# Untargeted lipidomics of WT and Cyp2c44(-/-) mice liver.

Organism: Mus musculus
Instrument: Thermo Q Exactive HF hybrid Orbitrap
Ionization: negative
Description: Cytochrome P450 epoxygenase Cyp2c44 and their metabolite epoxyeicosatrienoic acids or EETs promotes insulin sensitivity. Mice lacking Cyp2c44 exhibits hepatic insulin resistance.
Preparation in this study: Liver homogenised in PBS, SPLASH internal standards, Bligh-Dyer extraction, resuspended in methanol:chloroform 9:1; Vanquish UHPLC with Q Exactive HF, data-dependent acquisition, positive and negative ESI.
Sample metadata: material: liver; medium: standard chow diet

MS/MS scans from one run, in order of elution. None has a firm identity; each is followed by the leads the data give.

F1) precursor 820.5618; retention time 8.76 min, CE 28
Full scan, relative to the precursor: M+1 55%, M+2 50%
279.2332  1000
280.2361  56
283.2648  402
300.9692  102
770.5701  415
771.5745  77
A weak lead: PC 36:2, C44H84NO8P, [M+Cl]-.
Annotated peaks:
279.2332 = C18H31O2-
283.2648 = C18H35O2-

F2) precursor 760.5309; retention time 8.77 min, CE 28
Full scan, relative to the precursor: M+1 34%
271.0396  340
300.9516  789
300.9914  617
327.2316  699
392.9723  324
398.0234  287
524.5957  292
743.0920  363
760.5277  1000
Composition C44H75NO7P-; not identified further. A better scan would help confirm this.

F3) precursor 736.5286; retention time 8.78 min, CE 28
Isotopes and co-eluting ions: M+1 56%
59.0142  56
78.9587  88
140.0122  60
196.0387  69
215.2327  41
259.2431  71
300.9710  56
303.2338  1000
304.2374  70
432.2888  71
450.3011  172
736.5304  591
Ion formula probably C42H75NO7P-.
Annotated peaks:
59.0142 = C2H3O2-
78.9587 = O3P-
140.0122 = C2H7NO4P-
196.0387 = C5H11NO5P-
259.2431 = C19H31-
303.2338 = C20H31O2-
432.2888 = C22H43NO5P-
450.3011 = C22H45NO6P-
736.5304 = precursor

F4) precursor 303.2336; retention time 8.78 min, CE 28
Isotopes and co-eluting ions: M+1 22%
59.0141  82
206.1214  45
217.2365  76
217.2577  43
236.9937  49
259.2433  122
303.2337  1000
Composition C20H31O2-; not identified further. Possibly formed in the source.

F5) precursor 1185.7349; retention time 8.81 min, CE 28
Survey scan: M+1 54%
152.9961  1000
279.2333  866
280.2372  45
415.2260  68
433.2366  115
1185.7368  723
Likely formula C63H112O16P2 ([M-H]-, ion C63H111O16P2-). Likely class: Glycerophospholipids.
Structure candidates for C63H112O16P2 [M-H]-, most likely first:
CCCCCC=CCC=CCCCCCCCC(=O)OCC(O)COP(=O)(O)OCC(O)COP(=O)(O)OCC(COC(=O)CCCCCCCC=CCC=CCCCCC)OC(=O)CCCCCCCC=CCC=CCCCCC 43%
1,2,2'-trilinoleoyl-,1'-monolysocardiolipin, CCCCCC=CCC=CCCCCCCCC(=O)OCC(COP(=O)(O)OCC(O)COP(=O)(O)OCC(CO)OC(=O)CCCCCCCC=CCC=CCCCCC)OC(=O)CCCCCCCC=CCC=CCCCCC 15%
not listed 42%
Annotated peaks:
152.9961 = C3H6O5P-
279.2333 = C18H31O2-
415.2260 = C21H36O6P-
433.2366 = C21H38O7P-
1185.7368 = precursor

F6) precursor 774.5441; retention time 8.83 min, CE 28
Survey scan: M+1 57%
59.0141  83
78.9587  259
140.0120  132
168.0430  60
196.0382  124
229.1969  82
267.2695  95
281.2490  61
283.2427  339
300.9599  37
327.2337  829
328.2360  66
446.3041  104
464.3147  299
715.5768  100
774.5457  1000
A weak lead: PE O-40:7, C45H78NO7P, [M-H]-.
Annotated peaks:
59.0141 = C2H3O2-
78.9587 = O3P-
140.0120 = C2H7NO4P-
168.0430 = C4H11NO4P-
196.0382 = C5H11NO5P-
229.1969 = C17H25-
267.2695 = C18H35O-
281.2490 = C18H33O2-
283.2427 = C21H31-
327.2337 = C22H31O2-
446.3041 = C23H45NO5P-
464.3147 = C23H47NO6P-
774.5457 = precursor

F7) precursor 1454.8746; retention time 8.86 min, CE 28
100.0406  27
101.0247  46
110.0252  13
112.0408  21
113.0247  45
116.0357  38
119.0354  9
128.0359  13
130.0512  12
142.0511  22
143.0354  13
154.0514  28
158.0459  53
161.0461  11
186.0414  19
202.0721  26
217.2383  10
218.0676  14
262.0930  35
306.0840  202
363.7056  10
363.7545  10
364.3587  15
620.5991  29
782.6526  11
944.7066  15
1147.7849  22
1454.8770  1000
Tentatively CCCCCCCCCCCCCC=CC(O)C(COC1OC(CO)C(OC2OC(CO)C(OC3OC(CO)C(O)C(O)C3NC(C)=O)C(OC3(C(=O)O)CC(O)C(NC(=O)CO)C(C(O)C(O)CO)O3)C2O)C(O)C1O)NC(=O)CCCCCCCCCCCCCCCCCCCCC or a related isomer (C71H129N3O27, [M-H]-). Likely class: Sphingolipids.
Structure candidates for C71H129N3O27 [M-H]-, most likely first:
CCCCCCCCCCCCCC=CC(O)C(COC1OC(CO)C(OC2OC(CO)C(OC3OC(CO)C(O)C(O)C3NC(C)=O)C(OC3(C(=O)O)CC(O)C(NC(=O)CO)C(C(O)C(O)CO)O3)C2O)C(O)C1O)NC(=O)CCCCCCCCCCCCCCCCCCCCC 16%
not listed 84%
Annotated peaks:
100.0406 = C4H6NO2-
101.0247 = C4H5O3-
110.0252 = C5H4NO2-
112.0408 = C5H6NO2-
113.0247 = C5H5O3-
116.0357 = C4H6NO3-
119.0354 = C4H7O4-
128.0359 = C5H6NO3-
130.0512 = C5H8NO3-
142.0511 = C6H8NO3-
143.0354 = C6H7O4-
154.0514 = C7H8NO3-
158.0459 = C6H8NO4-
161.0461 = C6H9O5-
186.0414 = C7H8NO5-
202.0721 = C8H12NO5-
218.0676 = C8H12NO6-
262.0930 = C10H16NO7-
306.0840 = C11H16NO9-
364.3587 = C24H46NO-
944.7066 = C52H98NO13-
1454.8770 = precursor

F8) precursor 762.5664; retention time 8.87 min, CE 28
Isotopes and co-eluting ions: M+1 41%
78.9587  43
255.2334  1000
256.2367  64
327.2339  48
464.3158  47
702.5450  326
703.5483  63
Likely formula C40H80NO7P ([M+HCOO]-, ion C41H81NO9P-). Likely class: Glycerophospholipids.
Annotated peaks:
78.9587 = O3P-
255.2334 = C16H31O2-
327.2339 = C22H31O2-
464.3158 = C23H47NO6P-
702.5450 = C39H77NO7P- (loss of C2H4O2)

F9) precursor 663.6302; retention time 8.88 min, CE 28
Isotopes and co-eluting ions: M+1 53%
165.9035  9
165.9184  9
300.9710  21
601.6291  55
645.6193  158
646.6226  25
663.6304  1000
Likely formula C43H84O4 ([M-H]-, ion C43H83O4-). Likely class: Fatty Acyls.
Structure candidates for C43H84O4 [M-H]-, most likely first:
tritetracontanedioic acid, O=C(O)CCCCCCCCCCCCCCCCCCCCCCCCCCCCCCCCCCCCCCCCCC(=O)O 10%
2,2-bis(15-methylhexadecyl)nonanedioic acid, CC(C)CCCCCCCCCCCCCCC(CCCCCCCCCCCCCCC(C)C)(CCCCCCC(=O)O)C(=O)O 5%
2,2-bis(16-methylheptadecyl)heptanedioic acid, CC(C)CCCCCCCCCCCCCCCC(CCCCCCCCCCCCCCCC(C)C)(CCCCC(=O)O)C(=O)O 4%
not listed 81%
Annotated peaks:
601.6291 = C42H81O- (loss of CH2O3)
645.6193 = C43H81O3- (loss of H2O)
663.6304 = precursor

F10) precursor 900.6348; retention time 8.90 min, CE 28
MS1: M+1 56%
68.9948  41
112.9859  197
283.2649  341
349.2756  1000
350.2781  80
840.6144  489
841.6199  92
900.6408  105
Ion formula probably C49H91NO11P-.
Structure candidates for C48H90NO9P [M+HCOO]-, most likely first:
CCCCCCCCCCCCCCCCCC(=O)OCC(COP(=O)([O-])OCC[N+](C)(C)C)OC(=O)CCCCCCCCCCc1oc(CCCCC)c(C)c1C (in silico) 13%
not listed 87%
Annotated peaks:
283.2649 = C18H35O2-
349.2756 = C22H37O3-
840.6144 = C47H87NO9P- (loss of C2H4O2)
900.6408 = precursor

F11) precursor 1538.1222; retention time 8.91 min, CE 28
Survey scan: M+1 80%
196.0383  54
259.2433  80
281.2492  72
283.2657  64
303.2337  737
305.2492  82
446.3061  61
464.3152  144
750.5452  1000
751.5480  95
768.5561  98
Composition C86H159N2O16P2-; not identified further. Another ion of the same compound would help confirm this. Some main peaks are unassigned, so the spectrum may be mixed.

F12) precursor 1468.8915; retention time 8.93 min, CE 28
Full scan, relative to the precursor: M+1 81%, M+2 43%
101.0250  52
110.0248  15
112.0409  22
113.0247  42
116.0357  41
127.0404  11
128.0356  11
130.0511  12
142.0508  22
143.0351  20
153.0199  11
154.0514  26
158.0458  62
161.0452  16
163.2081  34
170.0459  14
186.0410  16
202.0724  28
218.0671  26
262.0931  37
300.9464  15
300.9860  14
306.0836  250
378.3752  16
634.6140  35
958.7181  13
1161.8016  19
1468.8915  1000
Small ions: 154.0514 C7H8NO3-, 142.0508 C6H8NO3-, 116.0357 C4H6NO3-, 113.0247 C5H5O3-, 112.0409 C5H6NO2-, 110.0248 C5H4NO2-, 101.0250 C4H5O3-. Possible markers: 113.0247 (hexuronic acid or hexose fragment).

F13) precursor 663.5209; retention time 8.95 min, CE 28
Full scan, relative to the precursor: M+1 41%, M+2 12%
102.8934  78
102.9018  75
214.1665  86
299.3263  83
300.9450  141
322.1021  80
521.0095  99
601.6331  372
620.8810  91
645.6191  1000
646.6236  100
Likely inorganic or metal-containing ion.

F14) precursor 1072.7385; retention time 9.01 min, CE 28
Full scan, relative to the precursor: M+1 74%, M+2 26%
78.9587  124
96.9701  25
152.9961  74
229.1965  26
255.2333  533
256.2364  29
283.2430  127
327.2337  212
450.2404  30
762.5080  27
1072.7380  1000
Likely formula C65H104NO9P ([M-H]-, ion C65H103NO9P-). Likely class: Glycerophospholipids.
Structure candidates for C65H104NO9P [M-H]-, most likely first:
CCC=CCC=CCC=CCC=CCC=CCC=CCCC(=O)NCCOP(=O)(O)OCC(COC(=O)CCCCCCCCCCCCCCC)OC(=O)CCC=CCC=CCC=CCC=CCC=CCC=CCC 30%
CCC=CCC=CCC=CCC=CCC=CCC=CCCC(=O)NCCOP(=O)(O)OCC(COC(=O)CCC=CCC=CCC=CCC=CCC=CCC=CCC)OC(=O)CCCCCCCCCCCCCCC 13%
not listed 57%
Annotated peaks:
78.9587 = O3P-
96.9701 = H2O4P-
152.9961 = C3H6O5P-
229.1965 = C17H25-
255.2333 = C16H31O2-
283.2430 = C21H31-
327.2337 = C22H31O2-
450.2404 = C24H37NO5P-
762.5080 = C43H73NO8P-
1072.7380 = precursor

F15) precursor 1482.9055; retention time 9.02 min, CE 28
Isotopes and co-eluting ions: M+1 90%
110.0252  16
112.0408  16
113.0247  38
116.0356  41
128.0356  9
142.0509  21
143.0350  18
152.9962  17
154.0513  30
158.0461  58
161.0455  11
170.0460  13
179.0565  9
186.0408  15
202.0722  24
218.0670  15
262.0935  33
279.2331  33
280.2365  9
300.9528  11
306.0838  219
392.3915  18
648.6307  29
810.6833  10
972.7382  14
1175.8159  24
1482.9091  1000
Tentatively CCCCCCCCCCCCCC=CC(O)C(COC1OC(CO)C(OC2OC(CO)C(OC3OC(CO)C(O)C(O)C3NC(C)=O)C(OC3(C(=O)O)CC(O)C(NC(=O)CO)C(C(O)C(O)CO)O3)C2O)C(O)C1O)NC(=O)CCCCCCCCCCCCCCCCCCCCCCC or a related isomer (C73H133N3O27, [M-H]-).
Structure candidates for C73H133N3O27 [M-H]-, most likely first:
CCCCCCCCCCCCCC=CC(O)C(COC1OC(CO)C(OC2OC(CO)C(OC3OC(CO)C(O)C(O)C3NC(C)=O)C(OC3(C(=O)O)CC(O)C(NC(=O)CO)C(C(O)C(O)CO)O3)C2O)C(O)C1O)NC(=O)CCCCCCCCCCCCCCCCCCCCCCC 18%
not listed 82%
Annotated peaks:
110.0252 = C5H4NO2-
112.0408 = C5H6NO2-
113.0247 = C5H5O3-
116.0356 = C4H6NO3-
128.0356 = C5H6NO3-
142.0509 = C6H8NO3-
143.0350 = C6H7O4-
154.0513 = C7H8NO3-
158.0461 = C6H8NO4-
161.0455 = C6H9O5-
170.0460 = C7H8NO4-
179.0565 = C6H11O6-
186.0408 = C7H8NO5-
202.0722 = C8H12NO5-
218.0670 = C8H12NO6-
262.0935 = C10H16NO7-
279.2331 = C18H31O2-
300.9528 = C2H5O17-
306.0838 = C11H16NO9-
392.3915 = C26H50NO-
972.7382 = C54H102NO13-
1482.9091 = precursor

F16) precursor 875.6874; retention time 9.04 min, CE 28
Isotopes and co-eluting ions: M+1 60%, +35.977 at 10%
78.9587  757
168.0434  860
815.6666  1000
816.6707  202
Likely the lipid SM 42:1;O3 (C47H95N2O7P, [M+HCOO]-).
Annotated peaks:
78.9587 = O3P-
168.0434 = C4H11NO4P-
815.6666 = C46H92N2O7P- (loss of C2H4O2)

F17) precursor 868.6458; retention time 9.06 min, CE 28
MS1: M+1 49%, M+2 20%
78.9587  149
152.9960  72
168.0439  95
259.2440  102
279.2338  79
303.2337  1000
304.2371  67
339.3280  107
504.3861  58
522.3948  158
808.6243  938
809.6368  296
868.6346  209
A weak lead: PC O-40:4, C48H90NO7P, [M+HCOO]-.
Annotated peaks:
78.9587 = O3P-
152.9960 = C3H6O5P-
168.0439 = C4H11NO4P-
259.2440 = C19H31-
279.2338 = C18H31O2-
303.2337 = C20H31O2-
339.3280 = C22H43O2-
522.3948 = C27H57NO6P-
808.6243 = C47H87NO7P- (loss of C2H4O2)
868.6346 = precursor

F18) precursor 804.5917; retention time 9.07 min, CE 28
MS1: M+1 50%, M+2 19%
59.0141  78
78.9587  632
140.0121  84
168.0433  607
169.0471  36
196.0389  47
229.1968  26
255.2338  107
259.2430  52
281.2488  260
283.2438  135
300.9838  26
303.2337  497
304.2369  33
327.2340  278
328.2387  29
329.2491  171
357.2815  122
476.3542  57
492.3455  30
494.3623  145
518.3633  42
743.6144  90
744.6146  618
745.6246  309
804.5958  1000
Likely the lipid PE O-42:6 (C47H84NO7P, [M-H]-).
Annotated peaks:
59.0141 = C2H3O2-
78.9587 = O3P-
140.0121 = C2H7NO4P-
168.0433 = C4H11NO4P-
196.0389 = C5H11NO5P-
229.1968 = C17H25-
255.2338 = C16H31O2-
259.2430 = C19H31-
281.2488 = C18H33O2-
283.2438 = C21H31-
303.2337 = C20H31O2-
327.2340 = C22H31O2-
329.2491 = C22H33O2-
357.2815 = C24H37O2-
492.3455 = C25H51NO6P-
494.3623 = C25H53NO6P-
518.3633 = C27H53NO6P-
804.5958 = precursor

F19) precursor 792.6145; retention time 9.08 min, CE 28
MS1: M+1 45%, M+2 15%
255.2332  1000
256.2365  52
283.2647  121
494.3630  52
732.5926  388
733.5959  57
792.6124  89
A weak lead: PC O-34:0, C42H86NO7P, [M+HCOO]-.
Annotated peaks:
255.2332 = C16H31O2-
283.2647 = C18H35O2-
494.3630 = C25H53NO6P-
732.5926 = C41H83NO7P- (loss of C2H4O2)
792.6124 = precursor
